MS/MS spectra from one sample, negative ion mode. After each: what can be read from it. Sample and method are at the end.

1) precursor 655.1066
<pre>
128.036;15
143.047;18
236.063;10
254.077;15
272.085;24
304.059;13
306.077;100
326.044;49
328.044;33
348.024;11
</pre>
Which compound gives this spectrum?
Fragments with one fitting formula: 143.047 C5H7N2O3-, 128.036 C5H6NO3-.

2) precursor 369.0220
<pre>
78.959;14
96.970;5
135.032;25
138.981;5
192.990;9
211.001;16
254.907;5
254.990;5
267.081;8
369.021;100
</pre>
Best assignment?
Precursor loses C6H8O6 to 192.990.

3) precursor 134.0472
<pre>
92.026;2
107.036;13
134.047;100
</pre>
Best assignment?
C5H5N5, seen as [M-H]-; assigned to Adenine, Nc1nc[nH]c2ncnc1-2. (p = 0.95).
Annotated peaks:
  92.026: C4H2N3- loss of CH2N2
  107.036: C4H3N4- loss of HCN
  134.047: C5H4N5- precursor
Candidates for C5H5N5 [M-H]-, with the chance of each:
  Adenine, Nc1nc[nH]c2ncnc1-2 95%
  something else 5%

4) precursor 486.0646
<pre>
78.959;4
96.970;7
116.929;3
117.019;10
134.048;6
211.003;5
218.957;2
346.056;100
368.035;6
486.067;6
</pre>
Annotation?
Fragments with one fitting formula: 134.048 C5H4N5-, 117.019 C4H5O4-.

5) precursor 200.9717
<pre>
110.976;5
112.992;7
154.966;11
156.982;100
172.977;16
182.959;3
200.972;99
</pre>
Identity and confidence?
Likely inorganic or metal-containing ion. (p = 0.65).

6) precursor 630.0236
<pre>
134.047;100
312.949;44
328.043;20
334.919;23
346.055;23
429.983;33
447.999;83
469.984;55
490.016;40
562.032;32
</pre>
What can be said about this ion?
Fragments with one fitting formula: 134.047 C5H4N5-.

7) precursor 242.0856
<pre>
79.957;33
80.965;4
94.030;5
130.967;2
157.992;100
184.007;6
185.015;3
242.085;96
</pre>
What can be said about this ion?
C11H16NO3S-; most likely C11H17NO3S as [M-H]-. No structure assigned. (p = 0.72).
Annotated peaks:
  94.030: C5H4NO- loss of C6H12O2S
  157.992: C5H4NO3S- loss of C6H12
  184.007: C7H6NO3S- loss of C4H10
  242.085: C11H16NO3S- precursor
Candidates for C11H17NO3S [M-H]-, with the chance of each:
  2-(N-ethyl-3-methylanilino)ethanesulfonic acid, CCN(CCS(=O)(=O)O)c1cccc(C)c1 9%
  C=CC(C)=CC=CC=NCCCS(=O)(=O)O 3%
  something else 88%

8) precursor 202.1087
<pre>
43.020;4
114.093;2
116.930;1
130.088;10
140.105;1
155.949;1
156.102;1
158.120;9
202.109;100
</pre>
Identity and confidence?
Best ion formula, uncertain: C9H16NO4-. The call may need more than this one scan. (p = 0.84).
Annotated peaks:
  43.020: C2H3O- loss of C7H13NO3
  114.093: C6H12NO- loss of C3H4O3
  130.088: C6H12NO2- loss of C3H4O2
  156.102: C8H14NO2- loss of CH2O2
  202.109: C9H16NO4- precursor

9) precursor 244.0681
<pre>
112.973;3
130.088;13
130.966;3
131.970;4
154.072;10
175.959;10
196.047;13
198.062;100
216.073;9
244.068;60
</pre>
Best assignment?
Precursor loses CH2O2 to 198.062. Candidate ion formulas, none certain: C7H18NO4S2- 0.11.

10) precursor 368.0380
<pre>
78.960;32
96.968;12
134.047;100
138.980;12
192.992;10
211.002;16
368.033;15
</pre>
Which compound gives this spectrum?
Likely adenosine 5'-monophosphate, Nc1ncnc2c1ncn2C1OC(COP(=O)(O)O)C(O)C1O (C10H14N5O7P, [M+Na-2H]-). Likely class: Purine nucleotides. This ion alone may not settle the call. (p = 0.79).

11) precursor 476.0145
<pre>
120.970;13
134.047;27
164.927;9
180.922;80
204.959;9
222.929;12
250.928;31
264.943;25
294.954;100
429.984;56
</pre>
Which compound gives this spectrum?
Likely inorganic or metal-containing ion. (p = 0.65).

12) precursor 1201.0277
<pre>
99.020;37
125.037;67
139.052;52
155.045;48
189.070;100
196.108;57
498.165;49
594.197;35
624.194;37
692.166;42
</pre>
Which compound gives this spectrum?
Fragments with one fitting formula: 139.052 C6H7N2O2-, 99.020 C3H3N2O2-.

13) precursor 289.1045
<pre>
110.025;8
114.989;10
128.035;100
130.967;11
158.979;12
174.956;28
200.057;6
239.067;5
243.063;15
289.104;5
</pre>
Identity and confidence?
Best ion formula, uncertain: C11H17N2O7-. Likely class: Carboxylic acids and derivatives. (p = 0.76).
Annotated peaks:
  110.025: C5H4NO2- loss of C6H13NO5
  128.035: C5H6NO3- loss of C6H11NO4
  200.057: C8H10NO5- loss of C3H7NO2
  239.067: C10H11N2O5- loss of CH6O2
  243.063: C9H11N2O6- loss of C2H6O
  289.104: C11H17N2O7- precursor

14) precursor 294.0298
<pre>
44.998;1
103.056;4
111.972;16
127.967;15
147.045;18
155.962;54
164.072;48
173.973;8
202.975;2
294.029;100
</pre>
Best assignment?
Likely inorganic or metal-containing ion. (p = 0.65).

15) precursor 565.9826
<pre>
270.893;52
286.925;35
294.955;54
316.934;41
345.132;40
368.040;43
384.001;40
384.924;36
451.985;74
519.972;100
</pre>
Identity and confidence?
Likely inorganic or metal-containing ion. (p = 0.65).

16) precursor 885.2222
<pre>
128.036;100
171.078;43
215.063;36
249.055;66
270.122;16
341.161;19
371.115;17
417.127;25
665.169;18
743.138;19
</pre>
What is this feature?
Fragments with one fitting formula: 171.078 C7H11N2O3-, 128.036 C5H6NO3-.

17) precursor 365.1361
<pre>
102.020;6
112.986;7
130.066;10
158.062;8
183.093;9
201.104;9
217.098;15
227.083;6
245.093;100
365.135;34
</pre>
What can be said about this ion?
[M-H]- of C17H22N2O7; a weak lead is Tryptophan 2-C-mannoside, NC(Cc1c(C2OC(CO)C(O)C(O)C2O)[nH]c2ccccc12)C(=O)O or something close to it. (p = 0.66).
Annotated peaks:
  102.020: C3H4NO3-
  130.066: C9H8N-
  158.062: C10H8NO-
  183.093: C12H11N2- loss of C5H10O7
  201.104: C12H13N2O- loss of C5H8O6
  217.098: C12H13N2O2- loss of C5H8O5
  227.083: C13H11N2O2- loss of C4H10O5
  245.093: C13H13N2O3- loss of C4H8O4
  365.135: C17H21N2O7- precursor
Candidates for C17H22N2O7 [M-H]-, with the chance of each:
  Tryptophan 2-C-mannoside, NC(Cc1c(C2OC(CO)C(O)C(O)C2O)[nH]c2ccccc12)C(=O)O 38%
  O=C(O)C1Cc2c([nH]c3ccccc23)C(C(O)C(O)C(O)C(O)CO)N1 13%
  something else 49%

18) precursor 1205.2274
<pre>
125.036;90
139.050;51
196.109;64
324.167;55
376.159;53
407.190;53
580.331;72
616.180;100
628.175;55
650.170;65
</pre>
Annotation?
Fragments with one fitting formula: 125.036 C5H5N2O2-.

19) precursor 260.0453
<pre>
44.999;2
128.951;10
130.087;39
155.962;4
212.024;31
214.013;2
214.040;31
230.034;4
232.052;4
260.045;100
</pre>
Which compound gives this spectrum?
Precursor loses CH2O to 230.034, CH2O2 to 214.040. Candidate ion formulas, none certain: C6H16NO6P2- 0.29.

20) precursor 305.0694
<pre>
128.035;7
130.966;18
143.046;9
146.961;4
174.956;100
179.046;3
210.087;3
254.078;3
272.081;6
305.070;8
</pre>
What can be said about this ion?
Unknown.

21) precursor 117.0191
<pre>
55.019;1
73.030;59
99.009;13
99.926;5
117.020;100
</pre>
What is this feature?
Likely Succinic acid, O=C(O)CCC(=O)O (C4H6O4, [M-H]-). (p = 0.72).
Annotated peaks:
  73.030: C3H5O2- loss of CO2
  99.009: C4H3O3- loss of H2O
  117.020: C4H5O4- precursor
Candidates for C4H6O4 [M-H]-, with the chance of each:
  Succinic acid, O=C(O)CCC(=O)O 72%
  something else 28%

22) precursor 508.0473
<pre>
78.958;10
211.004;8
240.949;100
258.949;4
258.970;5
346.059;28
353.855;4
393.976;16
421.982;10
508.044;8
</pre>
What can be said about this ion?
Likely inorganic or metal-containing ion. (p = 0.65).

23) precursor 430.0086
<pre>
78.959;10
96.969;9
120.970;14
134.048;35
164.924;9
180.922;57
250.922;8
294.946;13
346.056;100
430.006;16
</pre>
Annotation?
Likely inorganic or metal-containing ion. (p = 0.65).

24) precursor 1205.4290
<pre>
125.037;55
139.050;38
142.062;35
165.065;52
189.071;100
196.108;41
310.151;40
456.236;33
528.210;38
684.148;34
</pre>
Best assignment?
Fragments with one fitting formula: 142.062 C5H8N3O2-.

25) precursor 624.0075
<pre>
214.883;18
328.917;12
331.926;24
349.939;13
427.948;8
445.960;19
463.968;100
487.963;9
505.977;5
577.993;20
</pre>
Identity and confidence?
Likely inorganic or metal-containing ion. (p = 0.65).

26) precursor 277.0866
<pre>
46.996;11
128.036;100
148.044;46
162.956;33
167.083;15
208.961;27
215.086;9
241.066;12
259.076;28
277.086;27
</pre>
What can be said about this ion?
Likely gamma-Glutamylmethionine, CSCCC(NC(=O)CCC(N)C(=O)O)C(=O)O (C10H18N2O5S, [M-H]-). Likely class: Carboxylic acids and derivatives. (p = 0.78).
Annotated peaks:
  46.996: CH3S-
  128.036: C5H6NO3- loss of C5H11NO2S
  148.044: C5H10NO2S- loss of C5H7NO3
  167.083: C8H11N2O2- loss of C2H6O3S
  215.086: C9H15N2O2S- loss of CH2O3
  241.066: C10H13N2O3S- loss of 2 H2O
  259.076: C10H15N2O4S- loss of H2O
  277.086: C10H17N2O5S- precursor
Candidates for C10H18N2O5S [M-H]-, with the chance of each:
  gamma-Glutamylmethionine, CSCCC(NC(=O)CCC(N)C(=O)O)C(=O)O 78%
  something else 22%

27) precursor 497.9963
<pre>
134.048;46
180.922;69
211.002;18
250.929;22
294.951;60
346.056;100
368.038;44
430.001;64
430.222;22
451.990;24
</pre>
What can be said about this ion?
Precursor loses CH2O2 to 451.990. Fragments with one fitting formula: 134.048 C5H4N5-.

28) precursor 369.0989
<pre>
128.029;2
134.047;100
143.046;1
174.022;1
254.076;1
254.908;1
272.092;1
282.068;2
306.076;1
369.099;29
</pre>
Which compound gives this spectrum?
[M-H]- of C13H18N6O5S; best candidate, uncertain: s-adenosyl-l-cysteine, Nc1ncnc2c1ncn2C1OC(CSCC(N)C(=O)O)C(O)C1O. (p = 0.63).
Annotated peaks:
  134.047: C5H4N5-
  369.099: C13H17N6O5S- precursor
Candidates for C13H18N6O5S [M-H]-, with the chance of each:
  s-adenosyl-l-cysteine, Nc1ncnc2c1ncn2C1OC(CSCC(N)C(=O)O)C(O)C1O 63%
  something else 37%

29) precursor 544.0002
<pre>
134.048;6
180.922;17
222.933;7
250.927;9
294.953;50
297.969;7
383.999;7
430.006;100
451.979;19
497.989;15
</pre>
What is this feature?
Likely inorganic or metal-containing ion. (p = 0.65).

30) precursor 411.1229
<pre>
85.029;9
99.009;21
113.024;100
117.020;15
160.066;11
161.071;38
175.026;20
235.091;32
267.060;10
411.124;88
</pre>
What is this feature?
Precursor loses C6H8O6 to 235.091. Fragments with one fitting formula: 117.020 C4H5O4-, 113.024 C5H5O3-, 99.009 C4H3O3-, 85.029 C4H5O2-.

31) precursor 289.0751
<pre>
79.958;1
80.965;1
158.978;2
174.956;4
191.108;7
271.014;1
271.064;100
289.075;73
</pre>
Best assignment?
Precursor loses H2O to 271.064. Candidate ion formulas, none certain: C12H17O6S- 0.64; C15H14ClN2O2- 0.35. Top candidate: [M-H]- of C12H18O6S. Assuming C12H17O6S-: peaks explained: 271.064 C12H15O5S-, 191.108 C12H15O2-.

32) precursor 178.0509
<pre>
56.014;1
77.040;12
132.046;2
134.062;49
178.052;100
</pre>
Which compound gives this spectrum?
[M-H]- of C9H9NO3; best candidate, uncertain: Hippuric acid, O=C(O)CNC(=O)c1ccccc1. (p = 0.69).
Annotated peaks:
  77.040: C6H5- loss of C3H3NO3
  132.046: C8H6NO- loss of CH2O2
  134.062: C8H8NO- loss of CO2
  178.052: C9H8NO3- precursor
Candidates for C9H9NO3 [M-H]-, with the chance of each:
  Hippuric acid, O=C(O)CNC(=O)c1ccccc1 69%
  something else 31%

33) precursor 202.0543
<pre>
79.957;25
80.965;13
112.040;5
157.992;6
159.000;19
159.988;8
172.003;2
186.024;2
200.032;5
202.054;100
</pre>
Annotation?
Best ion formula, uncertain: C8H12NO3S-. (p = 0.76).
Annotated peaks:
  80.965: HO3S- loss of C8H11N
  112.040: C5H6NO2- loss of C3H6OS
  157.992: C5H4NO3S- loss of C3H8
  159.000: C5H5NO3S-•
  186.024: C7H8NO3S- loss of CH4
  202.054: C8H12NO3S- precursor

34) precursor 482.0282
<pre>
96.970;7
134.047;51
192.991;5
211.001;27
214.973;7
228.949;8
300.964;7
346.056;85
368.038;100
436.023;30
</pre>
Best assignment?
Precursor loses CH2O2 to 436.023. Fragments with one fitting formula: 134.047 C5H4N5-.
